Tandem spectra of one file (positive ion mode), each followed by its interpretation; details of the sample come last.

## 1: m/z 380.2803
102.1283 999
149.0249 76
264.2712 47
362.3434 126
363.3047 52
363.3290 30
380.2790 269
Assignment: Formula candidates: C22H38NO4+, score 0.14. Low-mass fragments fit 102.1283 C6H16N+. RT 5.0 min.

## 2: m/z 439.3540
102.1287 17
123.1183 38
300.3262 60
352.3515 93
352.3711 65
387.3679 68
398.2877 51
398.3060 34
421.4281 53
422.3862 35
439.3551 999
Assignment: Ion formula probably C28H48NaO2+. Another ion of the same compound would help confirm this. RT 5.0 min.

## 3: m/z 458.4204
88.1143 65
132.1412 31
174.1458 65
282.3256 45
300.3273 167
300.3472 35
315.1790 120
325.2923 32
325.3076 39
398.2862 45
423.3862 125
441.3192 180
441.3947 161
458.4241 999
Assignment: Ion formula probably C27H56NO4+. A better scan would help confirm this. RT 5.0 min.

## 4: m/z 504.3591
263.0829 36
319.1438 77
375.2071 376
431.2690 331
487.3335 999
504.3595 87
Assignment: Ion formula probably C30H51NO3P+. Another ion of the same compound would help confirm this. RT 5.0 min.
Fragment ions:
  375.2071 C22H32O3P+
  431.2690 C26H40O3P+
  487.3335 C30H48O3P+
  504.3595 precursor

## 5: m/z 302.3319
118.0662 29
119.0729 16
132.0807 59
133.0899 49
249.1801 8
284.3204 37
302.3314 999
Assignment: Unknown. RT 5.0 min.

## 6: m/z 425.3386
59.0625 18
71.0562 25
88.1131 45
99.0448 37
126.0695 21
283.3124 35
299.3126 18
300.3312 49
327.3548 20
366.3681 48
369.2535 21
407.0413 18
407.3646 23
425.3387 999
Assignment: Low-mass fragments fit 99.0448 C5H7O2+, 88.1131 C5H14N+. RT 5.0 min.

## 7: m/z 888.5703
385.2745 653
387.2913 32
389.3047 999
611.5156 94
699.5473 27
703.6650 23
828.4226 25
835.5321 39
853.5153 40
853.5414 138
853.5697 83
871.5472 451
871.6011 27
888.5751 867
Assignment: Ion formula probably C50H83NO10P+. RT 5.2 min.
Fragment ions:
  385.2745 C25H37O3+
  389.3047 C25H41O3+
  853.5414 C50H78O9P+
  871.5472 C50H80O10P+
  888.5751 precursor

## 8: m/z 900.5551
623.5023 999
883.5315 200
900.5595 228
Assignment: Likely formula C47H79O13P ([M+NH4]+, ion C47H83NO13P+). Class: Glycerophospholipids. RT 5.2 min.
Fragment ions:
  883.5315 C47H80O13P+
  900.5595 precursor

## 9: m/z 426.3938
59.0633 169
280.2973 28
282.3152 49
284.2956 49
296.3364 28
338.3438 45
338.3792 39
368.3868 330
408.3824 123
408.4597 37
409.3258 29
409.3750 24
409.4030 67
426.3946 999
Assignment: Likely formula C26H51NO3 ([M+H]+, ion C26H52NO3+). RT 5.2 min.
Fragment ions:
  282.3152 C19H40N+
  284.2956 C18H38NO+
  338.3438 C22H44NO+
  338.3792 C23H48N+
  368.3868 C24H50NO+
  408.3824 C26H50NO2+
  426.3946 precursor

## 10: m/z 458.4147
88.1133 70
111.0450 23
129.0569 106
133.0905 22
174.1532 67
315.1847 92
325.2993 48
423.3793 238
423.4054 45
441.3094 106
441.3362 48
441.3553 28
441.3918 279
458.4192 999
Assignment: Mass differences fit NH3 to 441.3918, H2O + NH3 to 423.3793. Low-mass fragments fit 111.0450 C6H7O2+. RT 5.2 min.

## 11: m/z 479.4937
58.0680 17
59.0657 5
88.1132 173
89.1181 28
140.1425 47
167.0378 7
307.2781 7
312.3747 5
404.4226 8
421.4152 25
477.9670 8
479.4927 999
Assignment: Ion formula probably C31H63N2O+. RT 5.3 min.
Fragment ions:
  88.1132 C5H14N+
  140.1425 C9H18N+
  421.4152 C27H53N2O+
  479.4927 precursor

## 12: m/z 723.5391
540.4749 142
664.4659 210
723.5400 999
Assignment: Tentatively the lipid SM 34:2;O2 (C39H77N2O6P, [M+Na]+). RT 5.3 min.
Fragment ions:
  664.4659 C36H68NNaO6P+
  723.5400 precursor

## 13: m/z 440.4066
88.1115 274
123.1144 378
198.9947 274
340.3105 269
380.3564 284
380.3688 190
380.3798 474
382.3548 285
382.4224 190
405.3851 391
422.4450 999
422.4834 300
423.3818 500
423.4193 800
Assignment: Ion formula probably C27H54NO3+. A better scan would help confirm this. RT 5.3 min.

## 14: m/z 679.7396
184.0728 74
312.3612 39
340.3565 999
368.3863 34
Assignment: Formula candidates: C45H95N2O+, score 0.16. RT 5.3 min.

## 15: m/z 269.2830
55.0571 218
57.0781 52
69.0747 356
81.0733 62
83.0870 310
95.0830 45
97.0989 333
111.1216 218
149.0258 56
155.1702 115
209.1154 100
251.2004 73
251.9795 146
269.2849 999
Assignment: Ion formula probably C18H37O+. A better scan would help confirm this. RT 5.4 min.

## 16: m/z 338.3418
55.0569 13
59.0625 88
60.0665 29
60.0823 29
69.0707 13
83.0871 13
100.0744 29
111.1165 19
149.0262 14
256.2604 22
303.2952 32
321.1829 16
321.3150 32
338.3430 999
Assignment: Ion formula probably C22H44NO+. A better scan would help confirm this. RT 5.4 min.

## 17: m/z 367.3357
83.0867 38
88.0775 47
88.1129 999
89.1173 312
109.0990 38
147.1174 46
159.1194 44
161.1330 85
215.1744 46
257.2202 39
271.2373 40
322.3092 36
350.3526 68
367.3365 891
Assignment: Low-mass fragments fit 161.1330 C12H17+, 88.1129 C5H14N+. RT 5.4 min.

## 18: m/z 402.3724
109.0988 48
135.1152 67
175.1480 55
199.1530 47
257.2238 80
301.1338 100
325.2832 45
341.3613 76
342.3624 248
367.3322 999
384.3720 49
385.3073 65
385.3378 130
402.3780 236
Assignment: Ion formula probably C27H48NO+. A better scan would help confirm this. RT 5.4 min.

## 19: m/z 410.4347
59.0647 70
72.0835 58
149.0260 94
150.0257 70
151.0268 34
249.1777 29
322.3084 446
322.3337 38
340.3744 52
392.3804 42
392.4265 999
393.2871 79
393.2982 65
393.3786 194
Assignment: Ion formula C27H56NO+; adduct and structure open. A better scan would help confirm this. RT 5.4 min.
Fragment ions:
  392.4265 C27H54N+

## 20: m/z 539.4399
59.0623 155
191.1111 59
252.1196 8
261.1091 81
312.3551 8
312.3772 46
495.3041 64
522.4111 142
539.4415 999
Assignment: Ion formula C31H59N2O5+; adduct and structure open. Another ion of the same compound would help confirm this. RT 5.4 min.

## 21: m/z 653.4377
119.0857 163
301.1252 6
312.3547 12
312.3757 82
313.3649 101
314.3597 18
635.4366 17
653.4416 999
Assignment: Ion formula probably C40H61O7+. Another ion of the same compound would help confirm this. RT 5.4 min.

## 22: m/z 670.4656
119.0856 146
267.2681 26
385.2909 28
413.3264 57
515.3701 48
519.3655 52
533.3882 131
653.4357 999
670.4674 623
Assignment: Likely formula C40H60O7 ([M+NH4]+, ion C40H64NO7+). RT 5.4 min.

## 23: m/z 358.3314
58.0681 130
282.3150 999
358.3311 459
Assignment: Ion formula probably C21H44NO3+. RT 5.5 min.
Fragment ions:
  282.3150 C19H40N+
  358.3311 precursor

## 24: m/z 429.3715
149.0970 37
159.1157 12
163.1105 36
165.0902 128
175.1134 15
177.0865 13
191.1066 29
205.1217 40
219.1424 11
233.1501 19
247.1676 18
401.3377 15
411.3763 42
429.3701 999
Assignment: Ion formula C29H49O2+; adduct and structure open. Class: Prenol lipids. A better scan would help confirm this. RT 5.5 min.
Fragment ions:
  149.0970 C10H13O+
  165.0902 C10H13O2+
  191.1066 C12H15O2+
  205.1217 C13H17O2+
  429.3701 precursor
Structure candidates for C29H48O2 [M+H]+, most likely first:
  24% Cc1c(C)c2c(c(C)c1O)C=CC(C)(CCCC(C)CCCC(C)CCCC(C)C)O2
  4% C=C(C)C(CCC(C)CCCC(C)C)CCC1(C)CCc2c(C)c(O)c(C)c(C)c2O1
  72% none of these

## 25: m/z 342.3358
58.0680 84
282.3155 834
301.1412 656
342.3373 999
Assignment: Ion formula probably C21H44NO2+. RT 5.5 min.
Fragment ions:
  282.3155 C19H40N+
  342.3373 precursor

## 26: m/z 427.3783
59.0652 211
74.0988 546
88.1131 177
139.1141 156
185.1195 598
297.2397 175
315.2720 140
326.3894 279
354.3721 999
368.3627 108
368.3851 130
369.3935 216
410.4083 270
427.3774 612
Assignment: Likely formula C26H50O4 ([M+H]+, ion C26H51O4+). RT 5.5 min.

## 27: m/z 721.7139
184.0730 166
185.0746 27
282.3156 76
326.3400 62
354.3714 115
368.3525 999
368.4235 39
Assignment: Formula candidates: C46H93N2O3+, score 0.28. RT 5.6 min.

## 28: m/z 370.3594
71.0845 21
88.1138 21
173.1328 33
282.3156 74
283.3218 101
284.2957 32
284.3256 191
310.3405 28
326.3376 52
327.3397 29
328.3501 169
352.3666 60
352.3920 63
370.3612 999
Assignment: Mass differences fit C2H2O to 328.3501, C2H4O2 to 310.3405. Low-mass fragments fit 71.0845 C5H11+. RT 5.6 min.

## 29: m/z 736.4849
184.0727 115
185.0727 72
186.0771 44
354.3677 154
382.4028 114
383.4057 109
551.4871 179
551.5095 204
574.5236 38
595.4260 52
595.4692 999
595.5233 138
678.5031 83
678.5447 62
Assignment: Ion formula probably C41H71NO8P+. A better scan would help confirm this. RT 5.6 min.

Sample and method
Sample origin: Mus musculus
Material: dorsal root ganglia
Time: 16 weeks of age
Strain: C57BL/6
Treatment: control diet
Dataset: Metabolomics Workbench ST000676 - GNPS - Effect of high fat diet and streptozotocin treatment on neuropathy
